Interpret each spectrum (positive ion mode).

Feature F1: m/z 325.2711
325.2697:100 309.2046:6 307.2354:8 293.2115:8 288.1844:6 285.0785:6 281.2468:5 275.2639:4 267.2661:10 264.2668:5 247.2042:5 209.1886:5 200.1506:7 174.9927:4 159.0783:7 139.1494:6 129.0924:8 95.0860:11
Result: Ion formula probably C20H37O3+. A better scan would help confirm this. Retention time: 384 s.

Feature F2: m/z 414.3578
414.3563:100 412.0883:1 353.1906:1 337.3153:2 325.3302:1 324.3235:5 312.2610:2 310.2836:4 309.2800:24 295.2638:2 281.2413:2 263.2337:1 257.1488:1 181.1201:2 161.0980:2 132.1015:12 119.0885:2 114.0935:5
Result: Ion formula probably C24H48NO4+. A better scan would help confirm this. (p = 0.79). Retention time: 385 s.
Peak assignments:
132.1015 = C6H14NO2+
295.2638 = C19H35O2+
309.2800 = C20H37O2+
324.3235 = C21H42NO+ loss of C3H6O3
414.3563 = C24H48NO4+ (precursor)

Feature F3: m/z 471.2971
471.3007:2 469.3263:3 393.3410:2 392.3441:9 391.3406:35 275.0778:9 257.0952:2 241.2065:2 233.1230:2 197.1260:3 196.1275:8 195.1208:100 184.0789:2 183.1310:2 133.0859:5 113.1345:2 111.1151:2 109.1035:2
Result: Tentatively CCCCCCCCCCCCCCOCCOCCOCCOCCOS(=O)(=O)O or a related isomer (C22H46O8S, [M+H]+). (p = 0.60). Retention time: 389 s.
Candidates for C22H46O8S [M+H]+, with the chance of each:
60% CCCCCCCCCCCCCCOCCOCCOCCOCCOS(=O)(=O)O
40% not listed
Peak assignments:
133.0859 = C6H13O3+
275.0778 = C8H19O8S+
391.3406 = C22H47O5+ loss of SO3
471.3007 = C22H47O8S+ (precursor)

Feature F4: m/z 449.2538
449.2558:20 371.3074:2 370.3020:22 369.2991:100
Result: Likely 2-[2-(2-tetradecoxyethoxy)ethoxy]ethyl hydrogen sulfate, CCCCCCCCCCCCCCOCCOCCOCCOS(=O)(=O)O or a close isomer (C20H42O7S, [M+Na]+). Class: Organic sulfuric acids and derivatives. (p = 0.79). Retention time: 390 s.
Candidates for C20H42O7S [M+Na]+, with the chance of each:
79% 2-[2-(2-tetradecoxyethoxy)ethoxy]ethyl hydrogen sulfate, CCCCCCCCCCCCCCOCCOCCOCCOS(=O)(=O)O
21% not listed
Peak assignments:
369.2991 = C20H42NaO4+ loss of SO3
449.2558 = C20H42NaO7S+ (precursor)

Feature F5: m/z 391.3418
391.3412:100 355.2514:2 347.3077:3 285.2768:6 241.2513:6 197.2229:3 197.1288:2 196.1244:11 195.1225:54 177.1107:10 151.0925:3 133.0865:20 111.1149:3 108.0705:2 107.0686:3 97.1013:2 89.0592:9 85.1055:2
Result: Tentatively 2-[2-[2-(2-tetradecoxyethoxy)ethoxy]ethoxy]ethanol, CCCCCCCCCCCCCCOCCOCCOCCOCCO or a related isomer (C22H46O5, [M+H]+). Class: Organooxygen compounds. (p = 0.52). Retention time: 393 s.
Candidates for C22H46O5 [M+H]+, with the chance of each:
34% 2-[2-[2-(2-tetradecoxyethoxy)ethoxy]ethoxy]ethanol, CCCCCCCCCCCCCCOCCOCCOCCOCCO
66% not listed
Peak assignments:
97.1013 = C7H13+
195.1225 = C8H19O5+
241.2513 = C16H33O+
285.2768 = C18H37O2+
391.3412 = C22H47O5+ (precursor)

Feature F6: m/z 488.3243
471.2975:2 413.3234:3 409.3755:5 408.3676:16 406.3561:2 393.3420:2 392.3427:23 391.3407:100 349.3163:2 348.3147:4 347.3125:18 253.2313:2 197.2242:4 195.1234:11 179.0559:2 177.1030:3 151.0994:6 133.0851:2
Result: Tentatively CCCCCCCCCCCCCCOCCOCCOCCOCCOS(=O)(=O)O or a related isomer (C22H46O8S, [M+NH4]+). Class: Organic sulfuric acids and derivatives. (p = 0.61). Retention time: 393 s.
Candidates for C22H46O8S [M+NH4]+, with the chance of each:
61% CCCCCCCCCCCCCCOCCOCCOCCOCCOS(=O)(=O)O
39% not listed
Peak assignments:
195.1234 = C8H19O5+
347.3125 = C20H43O4+
391.3407 = C22H47O5+ loss of H3NO3S

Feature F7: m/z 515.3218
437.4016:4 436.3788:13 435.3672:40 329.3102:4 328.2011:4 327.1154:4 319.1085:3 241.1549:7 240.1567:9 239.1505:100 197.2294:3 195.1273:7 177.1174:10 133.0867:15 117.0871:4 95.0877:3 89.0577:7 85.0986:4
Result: C24H51O9S+; most likely C24H50O9S as [M+H]+. No structure assigned. A better scan would help confirm this. (p = 0.80). Retention time: 394 s.
Candidates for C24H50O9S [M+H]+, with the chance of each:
43% CCCCCCCCCCCCCCOCCOCCOCCOCCOCCOS(=O)(=O)O
57% not listed
Peak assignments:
133.0867 = C6H13O3+
239.1505 = C10H23O6+
435.3672 = C24H51O6+ loss of SO3

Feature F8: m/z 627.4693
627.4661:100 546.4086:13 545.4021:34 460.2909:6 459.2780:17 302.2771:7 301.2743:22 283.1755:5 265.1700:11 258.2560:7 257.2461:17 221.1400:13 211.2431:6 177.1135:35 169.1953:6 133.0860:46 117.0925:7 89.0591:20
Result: C32H67O11+; most likely C32H66O11 as [M+H]+. No structure assigned. (p = 0.88). Retention time: 396 s.
Candidates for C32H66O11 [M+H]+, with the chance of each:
38% CCCCCCCCCCCCOCCOCCOCCOCCOCCOCCOCCOCCOCCOCCO
62% not listed
Peak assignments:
89.0591 = C4H9O2+
133.0860 = C6H13O3+
169.1953 = C12H25+
211.2431 = C15H31+
257.2461 = C16H33O2+
283.1755 = C12H27O7+
301.2743 = C18H37O3+
459.2780 = C20H43O11+
545.4021 = C30H57O8+ loss of C2H10O3
627.4661 = C32H67O11+ (precursor)

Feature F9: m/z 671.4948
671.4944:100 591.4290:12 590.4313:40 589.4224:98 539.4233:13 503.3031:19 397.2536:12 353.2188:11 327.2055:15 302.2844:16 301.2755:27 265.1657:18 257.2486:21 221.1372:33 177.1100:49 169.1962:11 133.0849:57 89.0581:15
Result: Ion formula probably C34H71O12+. A better scan would help confirm this. Retention time: 398 s.

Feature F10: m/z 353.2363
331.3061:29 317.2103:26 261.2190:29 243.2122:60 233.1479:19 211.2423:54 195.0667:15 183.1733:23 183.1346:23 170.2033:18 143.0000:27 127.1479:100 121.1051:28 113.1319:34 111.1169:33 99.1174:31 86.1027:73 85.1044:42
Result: Small ions: 127.1479 C9H19+, 113.1319 C8H17+, 111.1169 C8H15+, 99.1174 C7H15+. Retention time: 398 s.

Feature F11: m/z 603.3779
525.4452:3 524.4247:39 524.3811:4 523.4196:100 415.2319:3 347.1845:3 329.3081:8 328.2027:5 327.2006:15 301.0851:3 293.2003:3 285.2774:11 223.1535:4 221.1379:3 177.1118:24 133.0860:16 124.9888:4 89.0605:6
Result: Tentatively CCCCCCCCCCCCCCOCCOCCOCCOCCOCCOCCOCCOS(=O)(=O)O or a related isomer (C28H58O11S, [M+H]+). Class: Organic sulfuric acids and derivatives. (p = 0.50). Retention time: 409 s.
Candidates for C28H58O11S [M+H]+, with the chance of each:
50% CCCCCCCCCCCCCCOCCOCCOCCOCCOCCOCCOCCOS(=O)(=O)O
50% not listed
Peak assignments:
89.0605 = C4H9O2+
124.9888 = C2H5O4S+
133.0860 = C6H13O3+
177.1118 = C8H17O4+
285.2774 = C18H37O2+
523.4196 = C28H59O8+ loss of SO3

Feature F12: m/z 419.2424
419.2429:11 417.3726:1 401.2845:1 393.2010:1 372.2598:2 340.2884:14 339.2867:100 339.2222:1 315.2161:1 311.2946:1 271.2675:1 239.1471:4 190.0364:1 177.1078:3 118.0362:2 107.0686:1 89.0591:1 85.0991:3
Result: Tentatively 2-(2-pentadecoxyethoxy)ethyl hydrogen sulfate, CCCCCCCCCCCCCCCOCCOCCOS(=O)(=O)O or a related isomer (C19H40O6S, [M+Na]+). This ion alone may not settle the call. (p = 0.56). Retention time: 415 s.
Peak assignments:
339.2867 = C19H40NaO3+ loss of SO3
419.2429 = C19H40NaO6S+ (precursor)

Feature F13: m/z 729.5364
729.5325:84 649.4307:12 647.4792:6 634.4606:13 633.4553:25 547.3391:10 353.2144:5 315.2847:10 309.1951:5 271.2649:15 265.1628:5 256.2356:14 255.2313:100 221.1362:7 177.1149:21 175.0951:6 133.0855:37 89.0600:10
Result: Ion formula probably C37H77O13+. (p = 0.74). Retention time: 415 s.
Candidates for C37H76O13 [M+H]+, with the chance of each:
30% CCCCCCCCCCCCCOCCOCCOCCOCCOCCOCCOCCOCCOCCOCCOCCOCCO
70% not listed
Peak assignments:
89.0600 = C4H9O2+
133.0855 = C6H13O3+
175.0951 = C8H15O4+
221.1362 = C10H21O5+
255.2313 = C16H31O2+
265.1628 = C12H25O6+
271.2649 = C17H35O2+
353.2144 = C16H33O8+
633.4553 = C34H65O10+ loss of C3H12O3
729.5325 = C37H77O13+ (precursor)

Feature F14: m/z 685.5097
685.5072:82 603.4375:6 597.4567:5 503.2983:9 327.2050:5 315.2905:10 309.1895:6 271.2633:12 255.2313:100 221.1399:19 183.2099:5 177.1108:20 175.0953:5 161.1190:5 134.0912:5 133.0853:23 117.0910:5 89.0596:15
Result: C35H73O12+; most likely C35H72O12 as [M+H]+. No structure assigned. Class: Organooxygen compounds. (p = 0.78). Retention time: 416 s.
Candidates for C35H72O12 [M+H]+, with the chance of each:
32% CCCCCCCCCCCCCOCCOCCOCCOCCOCCOCCOCCOCCOCCOCCOCCO
68% not listed
Peak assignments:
89.0596 = C4H9O2+
117.0910 = C6H13O2+
133.0853 = C6H13O3+
175.0953 = C8H15O4+
177.1108 = C8H17O4+
183.2099 = C13H27+
255.2313 = C16H31O2+
271.2633 = C17H35O2+
309.1895 = C14H29O7+
315.2905 = C19H39O3+
597.4567 = C31H65O10+ loss of C4H8O2
685.5072 = C35H73O12+ (precursor)

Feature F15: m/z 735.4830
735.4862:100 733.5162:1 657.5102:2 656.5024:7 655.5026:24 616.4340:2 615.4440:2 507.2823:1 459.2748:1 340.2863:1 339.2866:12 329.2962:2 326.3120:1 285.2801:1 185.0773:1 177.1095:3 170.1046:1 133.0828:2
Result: Tentatively CCCCCCCCCCCCCC(=O)OCCOCCOCCOCCOCCOCCOCCOCCOCCOCCOCCO or a related isomer (C36H72O13, [M+Na]+). This ion alone may not settle the call. (p = 0.67). Retention time: 417 s.
Peak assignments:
185.0773 = C7H14NaO4+
285.2801 = C18H37O2+
655.5026 = C34H71O11+ loss of C2HNaO2
735.4862 = C36H72NaO13+ (precursor)

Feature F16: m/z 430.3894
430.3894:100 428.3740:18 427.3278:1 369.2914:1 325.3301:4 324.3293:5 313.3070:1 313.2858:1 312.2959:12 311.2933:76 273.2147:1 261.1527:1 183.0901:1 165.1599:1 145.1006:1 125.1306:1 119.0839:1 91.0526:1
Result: Tentatively bis(2-hydroxyethyl)-methyl-(2-octadecanoyloxyethyl)azanium, CCCCCCCCCCCCCCCCCC(=O)OCC[N+](C)(CCO)CCO or a related isomer (C25H52NO4, [M]+). (p = 0.59). Retention time: 420 s.
Candidates, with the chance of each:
59% bis(2-hydroxyethyl)-methyl-(2-octadecanoyloxyethyl)azanium, CCCCCCCCCCCCCCCCCC(=O)OCC[N+](C)(CCO)CCO as [M]+
4% 2-(2-prop-2-enoxyethoxy)ethyl octadecanoate, C=CCOCCOCCOC(=O)CCCCCCCCCCCCCCCCC as [M+NH4]+
3% 2-[2-[2-(methylamino)ethoxy]ethoxy]ethyl octadecanoate, CCCCCCCCCCCCCCCCCC(=O)OCCOCCOCCNC as [M+H]+
34% not listed
Peak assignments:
311.2933 = C20H39O2+
430.3894 = C25H52NO4+ (precursor)

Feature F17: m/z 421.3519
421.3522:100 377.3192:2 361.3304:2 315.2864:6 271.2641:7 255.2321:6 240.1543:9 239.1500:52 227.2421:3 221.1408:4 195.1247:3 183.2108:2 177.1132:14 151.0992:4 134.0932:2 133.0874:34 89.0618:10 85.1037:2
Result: C23H49O6+; most likely C23H48O6 as [M+H]+. No structure assigned. Class: Organooxygen compounds. A better scan would help confirm this. (p = 0.91). Retention time: 422 s.
Candidates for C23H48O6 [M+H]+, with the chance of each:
27% 2-[2-[2-[2-(2-tridecoxyethoxy)ethoxy]ethoxy]ethoxy]ethanol, CCCCCCCCCCCCCOCCOCCOCCOCCOCCO
5% CC(C)CCCCCCCCCCOCCOCCOCCOCCOCCO
68% not listed
Peak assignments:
183.2108 = C13H27+
239.1500 = C10H23O6+
271.2641 = C17H35O2+
315.2864 = C19H39O3+
421.3522 = C23H49O6+ (precursor)

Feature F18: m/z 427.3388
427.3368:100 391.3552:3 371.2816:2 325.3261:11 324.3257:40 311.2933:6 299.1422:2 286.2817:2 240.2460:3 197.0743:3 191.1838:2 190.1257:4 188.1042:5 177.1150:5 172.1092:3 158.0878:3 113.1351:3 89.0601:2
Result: Ion formula probably C23H48NaO5+. This ion alone may not settle the call. Retention time: 429 s.

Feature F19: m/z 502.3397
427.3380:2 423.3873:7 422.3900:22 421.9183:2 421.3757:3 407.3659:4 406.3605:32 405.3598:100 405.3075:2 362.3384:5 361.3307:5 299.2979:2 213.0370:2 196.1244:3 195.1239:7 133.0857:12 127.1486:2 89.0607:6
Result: Tentatively CCCCCCCCCCCCCCCOCCOCCOCCOCCOS(=O)(=O)O or a related isomer (C23H48O8S, [M+NH4]+). Class: Organic sulfuric acids and derivatives. (p = 0.62). Retention time: 431 s.
Candidates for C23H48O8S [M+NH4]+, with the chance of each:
62% CCCCCCCCCCCCCCCOCCOCCOCCOCCOS(=O)(=O)O
38% not listed
Peak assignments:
89.0607 = C4H9O2+
133.0857 = C6H13O3+
195.1239 = C8H19O5+
361.3307 = C21H45O4+
405.3598 = C23H49O5+ loss of H3NO3S

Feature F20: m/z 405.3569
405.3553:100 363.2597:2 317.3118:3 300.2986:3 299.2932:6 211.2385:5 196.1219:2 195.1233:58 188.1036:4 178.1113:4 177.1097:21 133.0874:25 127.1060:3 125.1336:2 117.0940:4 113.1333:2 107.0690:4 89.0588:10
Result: C23H49O5+; most likely C23H48O5 as [M+H]+. No structure assigned. A better scan would help confirm this. (p = 0.75). Retention time: 432 s.
Candidates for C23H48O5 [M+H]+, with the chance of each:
37% 2-[2-[2-(2-pentadecoxyethoxy)ethoxy]ethoxy]ethanol, CCCCCCCCCCCCCCCOCCOCCOCCOCCO
3% CC(C)CCCC(C)CCCC(C)CCOCCOCCOCCOCCO
60% not listed
Peak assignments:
107.0690 = C4H11O3+
113.1333 = C8H17+
195.1233 = C8H19O5+
299.2932 = C19H39O2+
405.3553 = C23H49O5+ (precursor)

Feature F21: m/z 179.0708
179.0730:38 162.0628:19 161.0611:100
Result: Ion formula probably C10H11O3+. A better scan would help confirm this. Retention time: 437 s.

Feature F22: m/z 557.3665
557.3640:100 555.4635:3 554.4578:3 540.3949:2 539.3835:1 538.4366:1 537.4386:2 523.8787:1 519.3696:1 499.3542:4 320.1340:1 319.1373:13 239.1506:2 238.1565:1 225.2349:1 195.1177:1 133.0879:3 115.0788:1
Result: Composition C28H54NaO9+; not identified further. A better scan would help confirm this. Retention time: 455 s.

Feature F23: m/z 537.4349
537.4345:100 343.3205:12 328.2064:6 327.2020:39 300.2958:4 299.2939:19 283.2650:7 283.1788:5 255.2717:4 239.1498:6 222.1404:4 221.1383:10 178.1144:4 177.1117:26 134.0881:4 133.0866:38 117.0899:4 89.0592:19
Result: C29H61O8+; most likely C29H60O8 as [M+H]+. No structure assigned. A better scan would help confirm this. (p = 0.91). Retention time: 460 s.
Candidates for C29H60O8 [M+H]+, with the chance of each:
26% CCCCCCCCCCCCCCCOCCOCCOCCOCCOCCOCCOCCO
74% not listed
Peak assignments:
117.0899 = C6H13O2+
239.1498 = C10H23O6+
283.2650 = C18H35O2+
299.2939 = C19H39O2+
327.2020 = C14H31O8+
343.3205 = C21H43O3+
537.4345 = C29H61O8+ (precursor)

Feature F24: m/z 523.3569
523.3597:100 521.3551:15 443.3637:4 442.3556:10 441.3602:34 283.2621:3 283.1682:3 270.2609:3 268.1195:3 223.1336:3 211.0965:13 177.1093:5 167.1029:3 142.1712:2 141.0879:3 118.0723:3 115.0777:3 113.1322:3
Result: Ion formula probably C28H52NaO7+. Retention time: 469 s.
Peak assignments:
113.1322 = C8H17+
141.0879 = C6H14NaO2+
167.1029 = C8H16NaO2+
211.0965 = C11H15O4+
223.1336 = C13H19O3+
283.2621 = C18H35O2+
441.3602 = C26H49O5+ loss of C2H3NaO2
523.3597 = C28H52NaO7+ (precursor)

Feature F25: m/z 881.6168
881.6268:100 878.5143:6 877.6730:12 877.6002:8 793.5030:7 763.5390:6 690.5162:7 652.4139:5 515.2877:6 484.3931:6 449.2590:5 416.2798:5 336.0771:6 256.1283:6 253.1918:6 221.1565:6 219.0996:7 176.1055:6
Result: Ion formula probably C44H90NaO15+. This ion alone may not settle the call. Retention time: 472 s.

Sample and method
Organism: Homo sapiens
MS platform: maXis
Preparation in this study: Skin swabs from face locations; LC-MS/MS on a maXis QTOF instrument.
Run details: material: facial skin swab; time: day 14, 24 hours after use; treatment: Colgate facial cleanser
Project: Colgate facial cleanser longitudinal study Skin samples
